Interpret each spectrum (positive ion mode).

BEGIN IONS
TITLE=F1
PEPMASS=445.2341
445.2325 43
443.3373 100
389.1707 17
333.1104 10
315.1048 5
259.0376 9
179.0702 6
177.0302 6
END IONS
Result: Ion formula probably C20H39NaO7P+. Some main peaks are unassigned, so the spectrum may be mixed. RT 9.9 min.

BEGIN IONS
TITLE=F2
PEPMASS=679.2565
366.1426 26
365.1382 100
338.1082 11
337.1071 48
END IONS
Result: Candidate ion formulas, none certain: C31H44NaO15+ 0.11. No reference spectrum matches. RT 10.0 min.

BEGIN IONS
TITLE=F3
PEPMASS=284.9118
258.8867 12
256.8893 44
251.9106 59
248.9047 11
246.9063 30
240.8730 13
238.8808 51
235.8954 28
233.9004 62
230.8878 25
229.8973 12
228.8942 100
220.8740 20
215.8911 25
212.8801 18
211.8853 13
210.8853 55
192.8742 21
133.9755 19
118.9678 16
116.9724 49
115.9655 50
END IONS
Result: Likely inorganic or metal-containing ion. RT 10.3 min.

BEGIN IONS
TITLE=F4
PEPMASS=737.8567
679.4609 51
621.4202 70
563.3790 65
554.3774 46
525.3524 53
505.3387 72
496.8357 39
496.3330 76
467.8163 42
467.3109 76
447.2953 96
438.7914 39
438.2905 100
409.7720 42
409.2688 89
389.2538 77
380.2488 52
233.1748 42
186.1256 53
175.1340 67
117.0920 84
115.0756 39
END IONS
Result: No confident formula. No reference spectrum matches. RT 10.2 min.

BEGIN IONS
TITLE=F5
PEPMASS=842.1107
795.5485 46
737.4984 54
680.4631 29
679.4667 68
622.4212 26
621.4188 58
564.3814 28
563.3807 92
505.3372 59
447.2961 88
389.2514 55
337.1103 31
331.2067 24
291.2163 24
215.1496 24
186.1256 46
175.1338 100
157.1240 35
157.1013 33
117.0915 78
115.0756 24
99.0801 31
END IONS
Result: By mass alone: 157.1240 C9H17O2+. No confident formula. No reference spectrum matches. RT 10.1 min.

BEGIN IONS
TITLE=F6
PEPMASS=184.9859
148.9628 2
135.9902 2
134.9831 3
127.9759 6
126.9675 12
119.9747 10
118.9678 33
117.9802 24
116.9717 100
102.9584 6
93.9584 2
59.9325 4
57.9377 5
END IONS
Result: Likely inorganic or metal-containing ion. RT 11.8 min.

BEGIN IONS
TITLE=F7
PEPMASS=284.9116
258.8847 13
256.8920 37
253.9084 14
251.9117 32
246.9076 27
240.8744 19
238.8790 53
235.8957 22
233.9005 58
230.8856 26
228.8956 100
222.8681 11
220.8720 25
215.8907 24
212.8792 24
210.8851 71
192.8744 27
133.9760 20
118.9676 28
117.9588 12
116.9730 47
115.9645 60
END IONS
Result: Likely inorganic or metal-containing ion. RT 11.4 min.

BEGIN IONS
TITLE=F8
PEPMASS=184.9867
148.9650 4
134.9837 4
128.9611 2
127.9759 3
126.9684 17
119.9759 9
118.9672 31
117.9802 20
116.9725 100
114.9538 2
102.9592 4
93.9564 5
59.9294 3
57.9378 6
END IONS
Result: Likely inorganic or metal-containing ion. RT 11.1 min.

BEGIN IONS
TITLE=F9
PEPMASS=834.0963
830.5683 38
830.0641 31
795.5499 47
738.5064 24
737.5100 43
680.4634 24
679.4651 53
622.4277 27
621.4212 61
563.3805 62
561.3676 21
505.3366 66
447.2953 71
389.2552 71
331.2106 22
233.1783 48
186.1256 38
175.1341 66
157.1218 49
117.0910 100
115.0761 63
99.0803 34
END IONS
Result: No confident formula. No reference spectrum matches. RT 10.1 min.

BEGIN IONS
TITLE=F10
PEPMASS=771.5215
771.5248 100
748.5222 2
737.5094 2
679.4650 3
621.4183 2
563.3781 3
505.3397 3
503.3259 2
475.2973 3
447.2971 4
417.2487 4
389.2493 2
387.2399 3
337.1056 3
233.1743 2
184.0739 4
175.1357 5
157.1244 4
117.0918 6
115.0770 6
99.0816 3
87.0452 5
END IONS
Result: By mass alone: 115.0770 C6H11O2+, 87.0452 C4H7O2+. No confident formula. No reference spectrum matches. RT 9.8 min.

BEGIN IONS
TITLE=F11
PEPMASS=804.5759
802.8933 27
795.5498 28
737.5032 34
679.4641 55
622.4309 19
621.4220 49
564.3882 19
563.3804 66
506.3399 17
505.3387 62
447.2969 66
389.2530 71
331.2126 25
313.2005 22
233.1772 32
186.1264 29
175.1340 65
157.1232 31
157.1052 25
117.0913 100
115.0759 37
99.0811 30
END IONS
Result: No confident formula. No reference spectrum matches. RT 9.8 min.

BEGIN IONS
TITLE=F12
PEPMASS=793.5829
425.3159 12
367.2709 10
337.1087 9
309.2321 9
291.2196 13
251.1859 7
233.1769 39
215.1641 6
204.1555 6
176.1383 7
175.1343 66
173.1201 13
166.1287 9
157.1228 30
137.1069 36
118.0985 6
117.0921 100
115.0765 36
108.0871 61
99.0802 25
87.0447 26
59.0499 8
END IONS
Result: By mass alone: 118.0985 C4H12N3O+, 87.0447 C4H7O2+, 59.0499 C3H7O+. No confident formula. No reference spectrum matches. RT 9.9 min.

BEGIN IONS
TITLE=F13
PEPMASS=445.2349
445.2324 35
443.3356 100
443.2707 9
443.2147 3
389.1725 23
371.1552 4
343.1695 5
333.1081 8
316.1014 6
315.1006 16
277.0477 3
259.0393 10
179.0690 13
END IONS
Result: Ion formula probably C20H39NaO7P+. Some main peaks are unassigned, so the spectrum may be mixed. RT 11.1 min.

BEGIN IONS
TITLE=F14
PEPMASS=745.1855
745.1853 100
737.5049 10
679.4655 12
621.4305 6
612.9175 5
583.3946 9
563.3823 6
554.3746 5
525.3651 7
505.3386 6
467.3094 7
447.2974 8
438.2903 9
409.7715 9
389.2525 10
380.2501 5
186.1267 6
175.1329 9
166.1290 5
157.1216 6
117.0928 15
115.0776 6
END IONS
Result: By mass alone: 117.0928 C6H13O2+. No confident formula. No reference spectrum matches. RT 10.6 min.

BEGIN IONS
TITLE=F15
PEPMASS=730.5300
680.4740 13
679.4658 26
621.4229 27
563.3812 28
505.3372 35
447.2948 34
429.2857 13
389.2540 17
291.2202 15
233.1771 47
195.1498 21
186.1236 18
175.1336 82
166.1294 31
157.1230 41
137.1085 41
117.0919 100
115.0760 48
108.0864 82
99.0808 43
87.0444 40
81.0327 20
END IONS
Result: By mass alone: 137.1085 C8H13N2+, 87.0444 C4H7O2+. No confident formula. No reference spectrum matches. RT 10.1 min.

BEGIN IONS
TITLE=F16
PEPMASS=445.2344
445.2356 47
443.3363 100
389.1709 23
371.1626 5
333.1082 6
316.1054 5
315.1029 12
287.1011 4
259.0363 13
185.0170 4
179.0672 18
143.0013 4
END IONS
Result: Ion formula probably C20H39NaO7P+. RT 11.6 min.

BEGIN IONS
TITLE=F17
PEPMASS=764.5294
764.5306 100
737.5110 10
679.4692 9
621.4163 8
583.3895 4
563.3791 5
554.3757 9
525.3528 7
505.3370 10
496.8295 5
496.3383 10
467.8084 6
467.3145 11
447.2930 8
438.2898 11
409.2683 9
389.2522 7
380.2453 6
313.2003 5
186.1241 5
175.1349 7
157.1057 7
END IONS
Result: Mass differences fit HCN to 737.5110. No confident formula. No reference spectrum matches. RT 11.1 min.

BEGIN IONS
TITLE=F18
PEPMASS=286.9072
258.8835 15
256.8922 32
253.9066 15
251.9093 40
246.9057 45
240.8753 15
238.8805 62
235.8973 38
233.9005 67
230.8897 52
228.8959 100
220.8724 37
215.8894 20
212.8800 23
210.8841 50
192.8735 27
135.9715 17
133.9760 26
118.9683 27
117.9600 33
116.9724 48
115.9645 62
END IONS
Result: Likely inorganic or metal-containing ion. RT 11.5 min.

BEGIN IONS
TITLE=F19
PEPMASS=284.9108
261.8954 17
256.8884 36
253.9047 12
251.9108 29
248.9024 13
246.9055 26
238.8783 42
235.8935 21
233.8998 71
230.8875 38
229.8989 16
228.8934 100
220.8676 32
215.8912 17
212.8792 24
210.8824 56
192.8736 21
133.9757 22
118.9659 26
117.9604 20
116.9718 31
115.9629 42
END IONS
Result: Likely inorganic or metal-containing ion. RT 12.1 min.

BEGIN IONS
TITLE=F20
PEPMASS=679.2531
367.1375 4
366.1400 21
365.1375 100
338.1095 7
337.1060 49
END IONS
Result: Candidate ion formulas, none certain: C40H39O10+ 0.13. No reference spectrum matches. RT 10.5 min.

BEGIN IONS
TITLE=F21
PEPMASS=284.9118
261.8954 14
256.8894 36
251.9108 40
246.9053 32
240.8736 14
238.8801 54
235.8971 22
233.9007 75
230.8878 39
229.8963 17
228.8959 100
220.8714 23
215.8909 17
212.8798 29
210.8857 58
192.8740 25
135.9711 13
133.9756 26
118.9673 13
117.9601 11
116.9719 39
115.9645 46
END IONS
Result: Likely inorganic or metal-containing ion. RT 10.8 min.

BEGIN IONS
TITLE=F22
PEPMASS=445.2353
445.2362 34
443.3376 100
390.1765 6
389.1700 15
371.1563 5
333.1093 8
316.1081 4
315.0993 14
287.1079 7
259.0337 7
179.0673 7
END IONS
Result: Ion formula probably C20H39NaO7P+. Some main peaks are unassigned, so the spectrum may be mixed. RT 10.5 min.

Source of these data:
Source: Homo sapiens
MS platform: maXis
Study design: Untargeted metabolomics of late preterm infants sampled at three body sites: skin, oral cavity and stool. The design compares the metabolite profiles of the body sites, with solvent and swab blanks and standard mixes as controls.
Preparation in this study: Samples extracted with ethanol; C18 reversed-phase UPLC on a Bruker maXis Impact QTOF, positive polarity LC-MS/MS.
Clinical group: healthy late preterm infant
Material: oral cavity swab
Method: C18 RP-UPLC maXis Impact positive mode
Tags: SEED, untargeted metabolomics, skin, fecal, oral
